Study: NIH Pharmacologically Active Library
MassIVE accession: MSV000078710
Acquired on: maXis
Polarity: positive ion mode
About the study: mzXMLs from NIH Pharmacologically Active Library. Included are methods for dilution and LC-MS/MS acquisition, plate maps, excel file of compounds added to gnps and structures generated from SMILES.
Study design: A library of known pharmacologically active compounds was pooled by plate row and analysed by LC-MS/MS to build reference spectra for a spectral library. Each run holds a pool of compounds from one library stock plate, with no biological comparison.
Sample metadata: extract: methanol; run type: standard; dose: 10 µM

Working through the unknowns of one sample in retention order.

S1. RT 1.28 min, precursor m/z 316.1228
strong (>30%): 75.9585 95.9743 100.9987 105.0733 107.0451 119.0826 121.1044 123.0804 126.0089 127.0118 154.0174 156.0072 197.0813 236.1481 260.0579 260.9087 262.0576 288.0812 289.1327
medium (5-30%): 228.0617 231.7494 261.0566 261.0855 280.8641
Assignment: [M+H]+ of C17H18ClN3O, probably Bumetrizole, Cc1cc(-n2nc3ccc(Cl)cc3n2)c(O)c(C(C)(C)C)c1. Some main peaks are unassigned, so the spectrum may be mixed.

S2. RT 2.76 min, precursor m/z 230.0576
strong (>30%): 116.0019 117.9976 143.0135 161.0224 [C4H6ClN4O+] 171.0058 [C5H4ClN4O+]
medium (5-30%): 45.0692 100.9833 107.0389 108.0417 111.9325 119.0043 123.0416 124.9831 125.0521 145.0064 163.0160 163.1621 172.0143 172.1135 173.0045 174.0065 189.0191 196.9511
Assignment: [M+H]+ of C6H8ClN7O; best candidate, uncertain: Amiloride, NC(N)=NC(=O)c1nc(Cl)c(N)nc1N. Likely class: Diazines. Estimated probability 0.52.
Possible structures for C6H8ClN7O [M+H]+ (probability): Amiloride, NC(N)=NC(=O)c1nc(Cl)c(N)nc1N 0.52; N=NCNC(=O)c1nc(Cl)c(N)nc1N 0.07; other 0.41

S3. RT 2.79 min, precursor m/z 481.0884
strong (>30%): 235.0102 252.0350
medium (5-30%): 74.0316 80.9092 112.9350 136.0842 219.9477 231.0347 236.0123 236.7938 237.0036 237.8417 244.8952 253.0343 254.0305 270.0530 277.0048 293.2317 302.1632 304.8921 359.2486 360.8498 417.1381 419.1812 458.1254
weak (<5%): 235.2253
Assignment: [2M+Na]+ of C6H8ClN7O; probably Amiloride, NC(N)=NC(=O)c1nc(Cl)c(N)nc1N or a near isomer. Likely class: Diazines. Another ion of the same compound would help confirm this. Estimated probability 0.86.

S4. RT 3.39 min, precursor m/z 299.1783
strong (>30%): 123.1116 138.1269 [C9H16N+]
medium (5-30%): 69.9770 85.9885 93.0718 109.0996 [C8H13+] 120.0576 125.1011 125.1167 139.1267 144.0496 144.8174 145.0139 145.0494 146.0704 148.0665 160.0729 166.1528 170.1063 186.9644 190.0715 197.1189 197.9132 200.0976 202.1094 202.1175 228.9220 235.1246 [C16H15N2+] 252.1491 254.2551
Assignment: Ion formula probably C18H23N2O2+. Likely class: Indoles and derivatives. Estimated probability 0.75.

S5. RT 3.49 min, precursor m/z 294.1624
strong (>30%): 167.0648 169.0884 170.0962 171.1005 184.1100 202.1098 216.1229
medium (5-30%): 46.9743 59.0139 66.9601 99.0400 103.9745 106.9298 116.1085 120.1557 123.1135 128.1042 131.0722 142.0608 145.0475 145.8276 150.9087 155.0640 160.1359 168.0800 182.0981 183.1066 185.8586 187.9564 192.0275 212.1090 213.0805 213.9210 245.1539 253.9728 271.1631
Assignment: [M+H]+ of C18H19N3O; best candidate, uncertain: ondansetron, Cc1nccn1CC1CCc2c(c3ccccc3n2C)C1=O. Some main peaks are unassigned, so the spectrum may be mixed.

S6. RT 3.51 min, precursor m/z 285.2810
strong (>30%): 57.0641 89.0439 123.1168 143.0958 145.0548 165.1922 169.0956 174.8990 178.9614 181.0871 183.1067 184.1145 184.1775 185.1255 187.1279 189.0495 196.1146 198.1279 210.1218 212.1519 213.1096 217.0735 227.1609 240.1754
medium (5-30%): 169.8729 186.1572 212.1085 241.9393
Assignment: Ion formula probably C18H37O2+. This scan alone may not settle the call. Some main peaks are unassigned, so the spectrum may be mixed.

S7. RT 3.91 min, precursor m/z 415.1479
strong (>30%): 301.0305 [C11H7F6O3+] 398.1176 [C17H18F6NO3+]
medium (5-30%): 85.9747 98.0976 [C6H12N+] 152.0133 154.1226 [C9H16NO+] 163.8290 189.1096 [C10H15F2O+] 207.0461 [C11H8FO3+] 209.0196 218.0198 219.0248 232.0971 [C8H14F4NO2+] 236.0319 237.0179 [C9H5F4O3+] 253.0319 261.0211 281.0211 [C11H6F5O3+] 302.0299 398.1653 399.1214
weak (<5%): 46.9839 75.0316 84.8884 99.0975 131.0813 [C5H11N2O2+] 136.0192 153.0211 183.1174 217.0470 264.1301 298.0869 313.0573 [C11H10F5N2O3+] 314.0538 403.1922 413.1318
Assignment: [M+H]+ of C17H20F6N2O3; best candidate, uncertain: flecainide, O=C(NCC1CCCCN1)c1cc(OCC(F)(F)F)ccc1OCC(F)(F)F. Likely class: Benzene and substituted derivatives. Estimated probability 0.59.
Possible structures for C17H20F6N2O3 [M+H]+ (probability): flecainide, O=C(NCC1CCCCN1)c1cc(OCC(F)(F)F)ccc1OCC(F)(F)F 0.59; NCC1CCCCN1C(=O)c1cc(OCC(F)(F)F)ccc1OCC(F)(F)F (in silico) 0.08; other 0.33

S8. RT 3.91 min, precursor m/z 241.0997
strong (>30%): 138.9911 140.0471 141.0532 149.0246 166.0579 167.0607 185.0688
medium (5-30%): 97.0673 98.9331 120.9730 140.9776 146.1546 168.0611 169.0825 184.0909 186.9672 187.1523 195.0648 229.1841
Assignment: Ion formula probably C14H13N2O2+. This scan alone may not settle the call. Some main peaks are unassigned, so the spectrum may be mixed.

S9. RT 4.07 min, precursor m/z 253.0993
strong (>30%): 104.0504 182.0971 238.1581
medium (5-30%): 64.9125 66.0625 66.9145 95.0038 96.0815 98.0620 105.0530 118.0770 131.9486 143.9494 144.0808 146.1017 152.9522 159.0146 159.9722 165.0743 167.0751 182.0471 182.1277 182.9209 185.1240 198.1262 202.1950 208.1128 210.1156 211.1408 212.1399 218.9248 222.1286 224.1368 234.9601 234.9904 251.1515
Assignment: [M+H]+ of C15H12N2O2; best candidate, uncertain: phenytoin, O=C1NC(=O)C(c2ccccc2)(c2ccccc2)N1. Some main peaks are unassigned, so the spectrum may be mixed.

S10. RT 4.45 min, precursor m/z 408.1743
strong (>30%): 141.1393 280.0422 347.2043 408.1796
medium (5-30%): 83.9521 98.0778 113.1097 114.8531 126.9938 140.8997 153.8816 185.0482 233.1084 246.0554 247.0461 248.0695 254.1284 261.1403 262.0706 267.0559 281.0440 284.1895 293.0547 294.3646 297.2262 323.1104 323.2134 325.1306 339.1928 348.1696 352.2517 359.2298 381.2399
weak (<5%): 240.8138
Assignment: Trifluoperazine, CN1CCN(CCCN2c3ccccc3Sc3ccc(C(F)(F)F)cc32)CC1; C21H24F3N3S, [M+H]+. No standard was run.

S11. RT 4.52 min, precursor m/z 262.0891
strong (>30%): 174.0328 202.0304 [C11H5FNO2+] 244.0760 [C14H11FNO2+]
medium (5-30%): 90.0855 102.0334 107.1007 116.1085 119.0891 123.1102 126.0312 138.9738 146.0410 [C9H5FN+] 147.0294 147.0463 [C6H8FO3+] 147.8680 155.0343 175.0366 183.8697 188.1311 197.0491 200.0899 200.9404 201.8244 201.8979 201.9913 202.0761 203.0336 216.0864 220.0406 [C11H7FNO3+] 231.0893 238.0443 243.7723 244.7490 245.0808 246.8678 257.0525
Assignment: [M+H]+ of C14H12FNO3; best candidate, uncertain: Flumequine, CC1CCc2cc(F)cc3c(=O)c(C(=O)O)cn1c23. Likely class: Quinolines and derivatives. Estimated probability 0.60.
Possible structures for C14H12FNO3 [M+H]+ (probability): Flumequine, CC1CCc2cc(F)cc3c(=O)c(C(=O)O)cn1c23 0.60; CC1CCc2c(F)ccc3c(=O)c(C(=O)O)cn1c23 0.03; other 0.37

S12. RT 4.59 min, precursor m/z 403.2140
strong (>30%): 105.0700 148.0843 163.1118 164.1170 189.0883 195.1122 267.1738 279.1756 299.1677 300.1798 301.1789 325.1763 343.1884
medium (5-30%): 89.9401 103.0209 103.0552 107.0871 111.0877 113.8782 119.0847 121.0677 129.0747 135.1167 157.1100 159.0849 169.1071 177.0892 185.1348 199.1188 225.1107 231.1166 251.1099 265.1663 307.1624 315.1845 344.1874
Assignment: [M+H]+ of C23H30O6; best candidate, uncertain: Cortisone acetate, CC(=O)OCC(=O)C1(O)CCC2C3CCC4=CC(=O)CCC4(C)C3C(=O)CC21C. Some main peaks are unassigned, so the spectrum may be mixed.

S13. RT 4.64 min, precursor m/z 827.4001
strong (>30%): 425.1886 426.1948
medium (5-30%): 92.8972 103.1341 159.0673 161.0187 [C7H6NaO3+] 169.0128 [C7H5O5+] 220.9408 231.9585 252.1303 276.0982 304.0832 330.9703 331.1948 335.1400 343.1816 347.1417 400.8739 421.3220 427.1857 429.6616 443.0399 443.1781 443.2171 444.2052 446.3892 451.8301 491.1217 [C23H23O12+] 496.7481 517.1454 538.3870 573.0694 584.3783 587.2349 594.1472 626.2881
Assignment: Tentatively Cortisone acetate, CC(=O)OCC(=O)C1(O)CCC2C3CCC4=CC(=O)CCC4(C)C3C(=O)CC21C or a related isomer (C23H30O6, [2M+Na]+). Another ion of the same compound would help confirm this. Estimated probability 0.51.

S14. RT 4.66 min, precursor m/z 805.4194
strong (>30%): 403.2128 404.2176
medium (5-30%): 163.1122 [C11H15O+] 255.1721 [C18H23O+] 283.1758 [C12H27O7+] 301.1786 [C19H25O3+] 307.1548 [C17H23O5+] 325.1792 [C21H25O3+] 341.1754 [C21H25O4+] 343.1901 [C21H27O4+] 344.1948 361.1952 [C28H25+] 385.1977 405.2123 [C19H33O9+]
weak (<5%): 121.0659 128.0727 145.1075 147.0463 151.0751 160.1259 165.1258 [C11H17O+] 183.1202 194.9650 201.1239 209.0471 239.1828 254.1633 279.1757 [C20H23O+] 297.1865 308.1920 333.9497 342.1869 344.1446 363.6989 402.9568 425.1913
Assignment: Ion formula probably C46H61O12+. Another ion of the same compound would help confirm this. Estimated probability 0.65.

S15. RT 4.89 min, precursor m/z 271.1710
strong (>30%): 105.0729 133.0645 [C9H9O+] 144.0565 153.0681 [C12H9+] 157.0643 [C11H9O+] 159.0810 [C11H11O+] 183.0811 [C13H11O+] 197.0981
medium (5-30%): 94.9961 105.8563 107.0493 [C7H7O+] 115.0530 [C9H7+] 121.0666 127.0527 [C10H7+] 129.0658 130.0766 131.0487 [C9H7O+] 131.0886 134.0685 141.0711 [C11H9+] 145.0646 [C10H9O+] 149.0297 158.0718 159.9195 160.0804 165.0814 171.0821 182.0734 184.0824 195.0786 198.1080 207.1179 [C16H15+] 212.1057 213.1261 [C15H17O+] 225.1307 253.1624
Assignment: Ion formula probably C18H23O2+. Estimated probability 0.89.

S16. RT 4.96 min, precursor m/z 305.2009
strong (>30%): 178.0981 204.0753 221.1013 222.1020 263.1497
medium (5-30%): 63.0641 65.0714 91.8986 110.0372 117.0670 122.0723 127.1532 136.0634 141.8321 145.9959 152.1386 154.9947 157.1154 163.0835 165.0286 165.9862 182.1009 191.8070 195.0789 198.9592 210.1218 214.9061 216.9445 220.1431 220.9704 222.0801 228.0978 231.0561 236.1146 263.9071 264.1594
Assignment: [M+H]+ of C16H24N4O2; best candidate, uncertain: 8-Cyclopentyl-1,3-dipropylxanthine, CCCn1c(=O)c2nc(C3CCCC3)[nH]c2n(CCC)c1=O.
